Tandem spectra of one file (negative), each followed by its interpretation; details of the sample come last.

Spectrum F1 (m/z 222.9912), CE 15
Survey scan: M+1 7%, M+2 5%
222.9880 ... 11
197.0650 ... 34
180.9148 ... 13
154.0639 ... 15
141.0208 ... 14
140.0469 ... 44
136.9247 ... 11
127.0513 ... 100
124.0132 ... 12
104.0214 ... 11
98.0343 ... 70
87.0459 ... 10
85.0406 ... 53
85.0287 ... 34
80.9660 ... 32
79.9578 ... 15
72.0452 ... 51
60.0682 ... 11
Tentative composition C6H7O7S-. This scan alone may not settle the call. Some main peaks are unassigned, so the spectrum may be mixed. Retention time: 71 s.

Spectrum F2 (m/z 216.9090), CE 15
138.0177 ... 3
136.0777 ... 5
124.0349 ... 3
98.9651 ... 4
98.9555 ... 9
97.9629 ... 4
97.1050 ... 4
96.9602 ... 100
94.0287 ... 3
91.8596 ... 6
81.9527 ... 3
Reads as inorganic or metal-containing ion. Estimated probability 0.80. Retention time: 55 s.

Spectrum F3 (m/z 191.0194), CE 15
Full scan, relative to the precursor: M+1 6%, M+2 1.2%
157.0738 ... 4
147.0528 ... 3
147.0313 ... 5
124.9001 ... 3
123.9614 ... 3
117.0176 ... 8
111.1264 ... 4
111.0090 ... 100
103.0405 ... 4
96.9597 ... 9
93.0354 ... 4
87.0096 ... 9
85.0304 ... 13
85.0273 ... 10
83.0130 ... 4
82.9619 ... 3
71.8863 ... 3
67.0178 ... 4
Tentatively Citric acid, O=C(O)CC(O)(CC(=O)O)C(=O)O (C6H8O7, [M-H]-). Estimated probability 0.56. Retention time: 55 s.
Assigned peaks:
  m/z 67.0178 C4H3O-
  m/z 83.0130 C4H3O2-
  m/z 85.0304 C4H5O2-
  m/z 87.0096 C3H3O3-
  m/z 111.0090 C5H3O3- loss of CH4O4
  m/z 147.0313 C5H7O5- loss of CO2
Candidates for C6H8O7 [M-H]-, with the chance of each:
  56% Citric acid, O=C(O)CC(O)(CC(=O)O)C(=O)O
  7% 2-(dioxiran-3-ylmethyl)-2-hydroxybutanedioic acid, O=C(O)CC(O)(CC1OO1)C(=O)O
  4% 2,4-dihydroxy-2-(2-hydroxyacetyl)-3-oxobutanoic acid, O=C(O)C(O)(C(=O)CO)C(=O)CO
  33% something else

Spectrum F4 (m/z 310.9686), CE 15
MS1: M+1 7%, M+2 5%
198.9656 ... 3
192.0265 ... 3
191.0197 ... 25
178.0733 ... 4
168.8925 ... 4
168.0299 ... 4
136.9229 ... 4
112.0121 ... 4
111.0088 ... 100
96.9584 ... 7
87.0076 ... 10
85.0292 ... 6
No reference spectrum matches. No confident formula. Retention time: 61 s.

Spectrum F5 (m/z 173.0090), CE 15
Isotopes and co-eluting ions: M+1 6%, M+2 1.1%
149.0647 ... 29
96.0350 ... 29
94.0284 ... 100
Tentative composition C6H5O6-. Some main peaks are unassigned, so the spectrum may be mixed. Retention time: 62 s.

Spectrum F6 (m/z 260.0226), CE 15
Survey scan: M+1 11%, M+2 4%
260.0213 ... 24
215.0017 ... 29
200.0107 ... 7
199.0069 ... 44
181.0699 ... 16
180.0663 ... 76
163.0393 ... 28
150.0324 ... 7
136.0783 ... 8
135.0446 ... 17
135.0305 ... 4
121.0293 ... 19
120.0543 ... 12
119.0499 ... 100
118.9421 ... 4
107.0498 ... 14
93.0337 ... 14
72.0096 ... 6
[M-H]- of C9H11NO6S, probably tyrosine O-sulfate, NC(Cc1ccc(OS(=O)(=O)O)cc1)C(=O)O. Likely class: Carboxylic acids and derivatives. Estimated probability 0.73. Retention time: 74 s.
Assigned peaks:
  m/z 72.0096 C2H2NO2-
  m/z 93.0337 C6H5O-
  m/z 107.0498 C7H7O-
  m/z 119.0499 C8H7O-
  m/z 121.0293 C7H5O2-
  m/z 135.0446 C8H7O2-
  m/z 136.0783 C8H10NO-
  m/z 163.0393 C9H7O3- loss of H3NO3S
  m/z 180.0663 C9H10NO3- from *Oc1ccc(CC(N)C(=O)O)cc1
  m/z 199.0069 C8H7O4S- loss of CH3NO2
  m/z 215.0017 C8H7O5S- loss of CH3NO
  m/z 260.0213 C9H10NO6S- precursor
Candidates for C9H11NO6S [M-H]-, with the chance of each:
  73% tyrosine O-sulfate, NC(Cc1ccc(OS(=O)(=O)O)cc1)C(=O)O
  27% something else

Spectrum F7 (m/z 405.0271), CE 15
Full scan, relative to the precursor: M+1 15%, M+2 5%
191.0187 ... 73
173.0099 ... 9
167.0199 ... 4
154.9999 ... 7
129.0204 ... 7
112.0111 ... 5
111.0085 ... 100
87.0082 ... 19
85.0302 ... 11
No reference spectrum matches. Formula candidates: C10H17N2O11S2- 0.17. Retention time: 60 s.

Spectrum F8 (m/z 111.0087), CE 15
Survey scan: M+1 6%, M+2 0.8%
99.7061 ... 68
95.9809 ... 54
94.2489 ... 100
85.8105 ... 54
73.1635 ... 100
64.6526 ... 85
Tentative composition C5H3O3-. This scan alone may not settle the call. Some main peaks are unassigned, so the spectrum may be mixed. Retention time: 67 s.

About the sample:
Mass spectrometer: Waters SYNAPT G2-S
